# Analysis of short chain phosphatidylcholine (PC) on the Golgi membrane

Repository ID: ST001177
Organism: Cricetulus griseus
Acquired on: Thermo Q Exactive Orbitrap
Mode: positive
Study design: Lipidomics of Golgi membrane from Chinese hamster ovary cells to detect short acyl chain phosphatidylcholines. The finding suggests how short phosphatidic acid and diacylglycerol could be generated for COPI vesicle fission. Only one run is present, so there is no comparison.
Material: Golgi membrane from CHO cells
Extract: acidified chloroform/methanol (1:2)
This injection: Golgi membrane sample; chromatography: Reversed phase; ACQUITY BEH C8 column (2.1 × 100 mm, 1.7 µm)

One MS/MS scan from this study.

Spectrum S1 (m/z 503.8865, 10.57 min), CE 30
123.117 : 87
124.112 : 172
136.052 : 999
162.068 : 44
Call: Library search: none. Formula: undetermined. Low-mass fragments fit 124.112 C8H14N+.
